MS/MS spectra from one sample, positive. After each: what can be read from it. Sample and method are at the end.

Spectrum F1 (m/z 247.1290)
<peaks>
201.1244 [100] (C9H17N2O3+)
86.0976 [65] (C5H12N+)
247.1305 [42] (C10H19N2O5+ precursor)
132.1020 [33] (C6H14NO2+)
129.1060 [19]
210.0885 [17]
244.1255 [13]
189.0186 [12]
87.1046 [11]
165.1041 [11]
220.0643 [11]
157.1324 [11]
160.0909 [11]
114.0603 [10]
142.0508 [10] (C6H8NO3+)
116.0733 [9]
151.0528 [9]
197.0158 [9]
84.0823 [8]
163.0876 [8] (C9H11N2O+)
147.1136 [8] (C6H15N2O2+)
166.0877 [8] (C9H12NO2+)
107.0533 [8]
112.0877 [8]
81.0430 [7]
104.0518 [7]
155.1194 [7] (C8H15N2O+)
110.0699 [7]
</peaks>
Ion C10H19N2O5+, likely [M+H]+ of C10H18N2O5; structure open. RT = 0.7 min.
Candidates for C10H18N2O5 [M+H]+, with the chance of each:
  Asp-Ile, CCC(C)C(NC(=O)C(N)CC(=O)O)C(=O)O: 0.14
  beta-Aspartylleucine, CC(C)CC(NC(=O)CC(N)C(=O)O)C(=O)O: 0.06
  aspartylleucine, CC(C)CC(NC(=O)C(N)CC(=O)O)C(=O)O: 0.06
  beta-Asp-Ile, CCC(C)C(NC(=O)CC(N)C(=O)O)C(=O)O: 0.04
  Leu-Asp, CC(C)CC(N)C(=O)NC(CC(=O)O)C(=O)O: 0.03
  something else: 0.67

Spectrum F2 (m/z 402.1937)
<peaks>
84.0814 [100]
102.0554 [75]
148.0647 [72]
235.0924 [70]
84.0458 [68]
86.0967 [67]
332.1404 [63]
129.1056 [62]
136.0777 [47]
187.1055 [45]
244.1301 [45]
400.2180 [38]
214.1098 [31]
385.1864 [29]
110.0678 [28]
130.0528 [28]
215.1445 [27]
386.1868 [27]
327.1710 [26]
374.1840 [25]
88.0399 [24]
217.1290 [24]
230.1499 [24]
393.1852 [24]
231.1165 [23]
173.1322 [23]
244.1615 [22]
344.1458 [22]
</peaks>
Low-mass fragments fit 102.0554 C4H8NO2+, 88.0399 C3H6NO2+, 86.0967 C5H12N+, 84.0814 C5H10N+, 84.0458 C4H6NO+. RT = 0.7 min

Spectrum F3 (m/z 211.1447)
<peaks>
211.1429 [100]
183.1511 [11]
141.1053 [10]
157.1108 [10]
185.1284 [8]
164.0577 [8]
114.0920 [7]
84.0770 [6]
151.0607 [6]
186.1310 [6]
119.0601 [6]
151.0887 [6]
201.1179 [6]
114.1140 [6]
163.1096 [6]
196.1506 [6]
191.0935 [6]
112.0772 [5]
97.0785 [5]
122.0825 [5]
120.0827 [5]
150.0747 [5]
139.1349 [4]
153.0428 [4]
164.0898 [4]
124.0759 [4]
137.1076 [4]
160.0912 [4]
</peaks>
Ion formula probably C11H19N2O2+. RT = 0.7 min

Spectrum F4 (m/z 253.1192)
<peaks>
120.0819 [100] (C8H10N+)
166.0859 [72] (C9H12NO2+)
148.1158 [37]
253.1204 [32] (C12H17N2O4+ precursor)
207.1142 [30] (C11H15N2O2+)
175.1201 [24]
86.0977 [24] (C5H12N+)
84.0474 [17]
237.1241 [12]
129.1074 [11]
101.0949 [8]
112.0861 [8]
146.9275 [8]
200.1142 [8]
218.0780 [8]
183.1150 [7]
207.1407 [7]
235.1012 [7]
222.1523 [7]
234.1199 [7]
132.0843 [6]
167.0870 [6]
192.1019 [6] (C11H14NO2+)
194.1384 [6]
195.1114 [6]
158.0565 [6]
226.1141 [6]
227.1091 [6]
</peaks>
Tentatively Ser-phe, NC(CO)C(=O)NC(Cc1ccccc1)C(=O)O or a related isomer (C12H16N2O4, [M+H]+). Likely class: Carboxylic acids and derivatives. RT = 0.7 min.
Candidates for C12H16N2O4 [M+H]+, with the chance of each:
  Ser-phe, NC(CO)C(=O)NC(Cc1ccccc1)C(=O)O: 0.15
  something else: 0.85

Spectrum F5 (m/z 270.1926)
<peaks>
270.1923 [100] (C12H24N5O2+ precursor)
211.1444 [52] (C11H19N2O2+)
183.1508 [20] (C10H19N2O+)
138.1285 [14] (C9H16N+)
253.1677 [12] (C12H21N4O2+)
86.0966 [7] (C5H12N+)
147.1155 [5]
84.0777 [5]
98.0610 [5] (C5H8NO+)
120.0794 [5]
110.0715 [4] (C5H8N3+)
167.1291 [4] (C8H15N4+)
113.1058 [4]
125.0743 [4]
136.0572 [4]
260.2063 [4]
130.1085 [4]
141.1116 [4]
207.0451 [3]
113.1192 [3]
173.0965 [3]
184.1090 [3] (C8H14N3O2+)
200.9413 [3]
197.0922 [3]
239.1284 [3]
209.1242 [3]
210.1573 [3]
224.1131 [3]
</peaks>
Ion formula probably C12H24N5O2+. RT = 0.8 min.
Candidates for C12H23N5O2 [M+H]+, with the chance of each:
  cyclo(L-Leu-Arg), CC(C)CC1NC(=O)C(CCCNC(=N)N)NC1=O: 0.31
  something else: 0.69

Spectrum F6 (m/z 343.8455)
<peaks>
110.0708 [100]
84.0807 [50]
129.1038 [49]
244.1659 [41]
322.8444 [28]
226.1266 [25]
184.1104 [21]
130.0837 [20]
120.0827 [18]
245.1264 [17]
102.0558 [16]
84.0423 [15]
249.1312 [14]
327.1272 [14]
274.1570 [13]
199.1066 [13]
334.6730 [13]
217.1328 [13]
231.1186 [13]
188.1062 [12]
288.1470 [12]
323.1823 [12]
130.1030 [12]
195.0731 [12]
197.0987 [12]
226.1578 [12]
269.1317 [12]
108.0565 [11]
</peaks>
Low-mass fragments fit 102.0558 C4H8NO2+, 84.0807 C5H10N+. RT = 0.8 min

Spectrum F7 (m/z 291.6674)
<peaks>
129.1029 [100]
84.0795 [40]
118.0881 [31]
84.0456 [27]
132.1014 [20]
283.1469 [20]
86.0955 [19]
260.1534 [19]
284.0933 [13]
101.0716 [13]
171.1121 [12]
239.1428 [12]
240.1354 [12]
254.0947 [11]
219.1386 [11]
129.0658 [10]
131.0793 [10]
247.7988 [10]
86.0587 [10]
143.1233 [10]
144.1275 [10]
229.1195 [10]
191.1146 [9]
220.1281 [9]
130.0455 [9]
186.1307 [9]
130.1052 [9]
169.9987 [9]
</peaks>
Low-mass fragments fit 86.0955 C5H12N+, 84.0456 C4H6NO+. RT = 0.8 min

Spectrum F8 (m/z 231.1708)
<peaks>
86.0966 [100] (C5H12N+)
231.1711 [75] (C11H23N2O3+ precursor)
132.1033 [23] (C6H14NO2+)
185.1651 [19] (C10H21N2O+)
116.0702 [12] (C5H10NO2+)
117.0743 [11]
87.1013 [9]
118.0877 [8]
84.0803 [3]
212.1130 [3]
112.0874 [2]
</peaks>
Ion C11H23N2O3+, likely [M+H]+ of C11H22N2O3; structure open. RT = 0.8 min.
Candidates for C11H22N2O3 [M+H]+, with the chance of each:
  CCCCNCC(=O)NC(C(=O)O)C(C)C: 0.30
  Leucylvaline, CC(C)CC(N)C(=O)NC(C(=O)O)C(C)C: 0.12
  H-Ile-Val-OH, CCC(C)C(N)C(=O)NC(C(=O)O)C(C)C: 0.07
  Valylleucine, CC(C)CC(NC(=O)C(N)C(C)C)C(=O)O: 0.04
  something else: 0.47

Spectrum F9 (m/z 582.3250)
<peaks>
582.3236 [100] (C26H44N7O8+ precursor)
129.1026 [45] (C6H13N2O+)
215.1396 [20] (C10H19N2O3+)
84.0805 [15] (C5H10N+)
129.0648 [9]
368.1903 [6] (C11H26N7O7+)
240.1269 [4]
343.2300 [3]
139.0869 [3] (C7H11N2O+)
216.1398 [3] (C14H18NO+)
84.0437 [3] (C4H6NO+)
158.1024 [2]
195.0775 [2] (C9H11N2O3+)
183.1337 [2]
165.1398 [2] (C10H17N2+)
225.1318 [2]
448.2190 [2]
579.7758 [2]
248.1130 [2]
516.1796 [2]
536.3204 [2]
85.0270 [2]
130.1093 [2]
250.1195 [2]
580.2664 [2]
101.1115 [2]
131.0749 [2]
181.1313 [1]
</peaks>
Ion C26H44N7O8+, likely [M+H]+ of C26H43N7O8; structure open. A better scan would help confirm this. RT = 0.8 min.
Candidates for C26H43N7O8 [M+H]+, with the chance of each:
  CC(C)C(NC(=O)C1CCCN1C(=O)C(CCCCN)NC(=O)C(CCC(N)=O)NC(=O)C1CCC(=O)N1)C(=O)O (in silico): 0.15
  something else: 0.85

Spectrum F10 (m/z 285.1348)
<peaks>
285.1345 [100] (C15H17N4O2+ precursor)
110.0709 [39] (C5H8N3+)
120.0828 [17]
257.1403 [13] (C14H17N4O+)
212.1201 [11]
166.0585 [9]
129.1036 [5]
268.1175 [5]
111.0692 [4]
116.0723 [4]
213.1196 [3]
187.0848 [3]
115.0536 [3] (C9H7+)
130.0636 [3]
143.1191 [3]
82.0541 [3]
185.1027 [3] (C7H13N4O2+)
95.0598 [3] (C5H7N2+)
125.0697 [2]
253.1123 [2]
283.1177 [2]
258.1403 [2]
194.0676 [2]
83.0611 [2] (C4H7N2+)
149.0645 [2]
159.0981 [2]
107.0562 [2]
185.1669 [2]
</peaks>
Tentatively CYCLO(-HIS-PHE), O=C1NC(Cc2cnc[nH]2)C(=O)NC1Cc1ccccc1 or a related isomer (C15H16N4O2, [M+H]+). RT = 0.8 min.
Candidates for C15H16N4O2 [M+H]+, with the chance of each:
  CYCLO(-HIS-PHE), O=C1NC(Cc2cnc[nH]2)C(=O)NC1Cc1ccccc1: 0.59
  something else: 0.41

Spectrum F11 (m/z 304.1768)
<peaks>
304.1773 [100] (C15H22N5O2+ precursor)
245.1283 [34] (C14H17N2O2+)
217.1340 [18] (C13H17N2O+)
98.0599 [12] (C5H8NO+)
120.0796 [9]
200.1082 [8] (C13H14NO+)
287.1474 [7]
175.0880 [6] (C10H11N2O+)
246.1301 [5]
136.0642 [5] (C7H8N2O+•)
86.0955 [3] (C5H12N+)
244.1410 [3]
121.0850 [3]
173.0538 [3]
172.1134 [3] (C12H14N+)
188.0646 [3]
91.0552 [3] (C7H7+)
144.0774 [3] (C5H10N3O2+)
189.1218 [3]
201.1122 [2]
150.0565 [2] (C8H8NO2+)
288.1432 [2]
129.1044 [2]
259.1564 [2] (C14H19N4O+)
185.1694 [2]
216.1486 [2] (C13H18N3+)
127.0537 [2] (C10H7+)
199.0861 [2] (C12H11N2O+)
</peaks>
Likely N=C(N)NCCCC1NC(=O)C(Cc2ccccc2)NC1=O or a close isomer (C15H21N5O2, [M+H]+). Likely class: Carboxylic acids and derivatives. RT = 0.9 min.
Candidates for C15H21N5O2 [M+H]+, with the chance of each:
  N=C(N)NCCCC1NC(=O)C(Cc2ccccc2)NC1=O: 0.72
  something else: 0.28

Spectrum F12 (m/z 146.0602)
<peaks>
146.0600 [100] (C9H8NO+ precursor)
118.0648 [66] (C8H8N+)
117.0580 [14] (C8H7N+•)
91.0529 [14]
106.0390 [5]
128.9382 [3]
102.0570 [3]
144.0735 [3]
135.0623 [2]
127.0426 [2]
119.0664 [2]
92.0552 [2]
118.1534 [1]
</peaks>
Composition C9H8NO+; not identified further. A better scan would help confirm this. RT = 0.9 min

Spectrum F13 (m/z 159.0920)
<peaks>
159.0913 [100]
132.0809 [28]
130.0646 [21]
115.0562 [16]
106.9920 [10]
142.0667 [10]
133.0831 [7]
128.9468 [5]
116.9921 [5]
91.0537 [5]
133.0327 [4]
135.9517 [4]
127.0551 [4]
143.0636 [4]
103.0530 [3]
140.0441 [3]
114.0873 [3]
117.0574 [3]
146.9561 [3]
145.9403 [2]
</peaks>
Composition C10H11N2+; not identified further. A better scan would help confirm this. RT = 0.9 min

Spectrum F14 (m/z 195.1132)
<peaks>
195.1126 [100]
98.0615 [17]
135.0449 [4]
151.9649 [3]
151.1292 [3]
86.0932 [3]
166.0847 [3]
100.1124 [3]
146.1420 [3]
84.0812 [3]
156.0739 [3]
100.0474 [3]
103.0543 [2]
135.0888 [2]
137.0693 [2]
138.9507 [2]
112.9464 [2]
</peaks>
Ion formula probably C10H15N2O2+. RT = 0.9 min

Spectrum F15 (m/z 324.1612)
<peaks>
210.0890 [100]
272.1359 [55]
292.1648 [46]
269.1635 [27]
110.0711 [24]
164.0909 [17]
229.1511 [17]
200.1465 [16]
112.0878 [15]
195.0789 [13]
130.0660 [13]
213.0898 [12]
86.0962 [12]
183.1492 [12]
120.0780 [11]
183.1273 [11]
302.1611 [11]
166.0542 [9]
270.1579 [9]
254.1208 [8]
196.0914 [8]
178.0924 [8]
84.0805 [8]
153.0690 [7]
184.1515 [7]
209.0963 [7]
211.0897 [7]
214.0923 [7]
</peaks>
Ion formula probably C20H22NO3+. A better scan would help confirm this. Some main peaks are unassigned, so the spectrum may be mixed. RT = 0.9 min

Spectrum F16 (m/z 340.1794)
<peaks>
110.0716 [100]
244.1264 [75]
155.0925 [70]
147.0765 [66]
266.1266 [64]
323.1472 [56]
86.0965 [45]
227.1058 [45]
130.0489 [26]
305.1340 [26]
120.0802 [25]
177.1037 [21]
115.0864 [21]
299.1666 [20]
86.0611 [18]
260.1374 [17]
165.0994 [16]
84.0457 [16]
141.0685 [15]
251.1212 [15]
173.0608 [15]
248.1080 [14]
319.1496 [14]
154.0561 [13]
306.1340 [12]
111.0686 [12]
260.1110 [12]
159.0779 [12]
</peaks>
Low-mass fragments fit 115.0864 C5H11N2O+, 86.0965 C5H12N+, 86.0611 C4H8NO+, 84.0457 C4H6NO+. RT = 0.9 min

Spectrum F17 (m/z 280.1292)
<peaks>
166.0869 [100] (C9H12NO2+)
120.0803 [99] (C8H10N+)
223.1066 [44] (C11H15N2O3+)
235.1075 [40] (C12H15N2O3+)
224.1164 [31] (C11H16N2O3+•)
171.0274 [22] (C5H5N3O4+•)
188.0710 [22] (C11H10NO2+)
278.1801 [22]
84.0812 [20] (C5H10N+)
232.1255 [18]
86.0975 [17] (C5H12N+)
169.9871 [17]
200.0705 [17] (C12H10NO2+)
110.0663 [17]
132.0836 [17]
87.0539 [16]
116.0382 [16] (C7H4N2+•)
202.1312 [15]
129.0689 [15] (C10H9+)
86.0591 [14] (C4H8NO+)
149.0603 [14] (C9H9O2+)
153.0416 [14] (C7H7NO3+•)
218.0784 [14]
256.1562 [14]
130.0665 [14] (C9H8N+)
234.1322 [14]
261.2669 [13]
191.1169 [13] (C11H15N2O+)
</peaks>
Ion C13H18N3O4+, likely [M+H]+ of C13H17N3O4; structure open. A better scan would help confirm this. RT = 0.9 min.
Candidates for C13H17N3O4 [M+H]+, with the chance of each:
  Gly-Gly-Phe, NCC(=O)NCC(=O)NC(Cc1ccccc1)C(=O)O: 0.11
  asparaginyl-phenylalanine, NC(=O)CC(N)C(=O)NC(Cc1ccccc1)C(=O)O: 0.05
  something else: 0.84

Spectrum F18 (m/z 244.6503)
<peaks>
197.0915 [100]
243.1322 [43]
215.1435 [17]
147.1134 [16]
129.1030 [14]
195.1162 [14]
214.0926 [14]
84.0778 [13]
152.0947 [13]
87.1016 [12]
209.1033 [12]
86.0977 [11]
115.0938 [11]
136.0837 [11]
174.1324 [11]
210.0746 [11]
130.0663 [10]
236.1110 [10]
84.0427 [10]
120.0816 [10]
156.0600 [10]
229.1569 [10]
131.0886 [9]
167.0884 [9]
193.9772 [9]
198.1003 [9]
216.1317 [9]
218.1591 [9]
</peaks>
No annotation. RT = 1.0 min

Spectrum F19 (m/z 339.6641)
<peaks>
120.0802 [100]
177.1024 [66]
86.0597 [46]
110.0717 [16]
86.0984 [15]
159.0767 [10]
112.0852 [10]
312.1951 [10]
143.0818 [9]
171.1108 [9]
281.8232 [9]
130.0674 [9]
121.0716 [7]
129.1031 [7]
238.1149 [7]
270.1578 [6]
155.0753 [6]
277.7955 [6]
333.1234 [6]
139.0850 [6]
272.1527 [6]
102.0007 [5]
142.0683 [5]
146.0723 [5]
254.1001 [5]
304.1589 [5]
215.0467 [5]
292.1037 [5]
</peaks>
Low-mass fragments fit 129.1031 C6H13N2O+, 86.0597 C4H8NO+. RT = 1.0 min

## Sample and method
Source given for the study: Homo sapiens
Acquired on: maXis
This injection: material: culture supernatant; extract: SPE, 100% methanol elution; medium: reinforced clostridial medium; method: C18 reverse phase, positive ESI, maXis Impact HD; setting: anaerobic; strain: Fusobacterium sp. CM22
Data set: HMP cultures full set
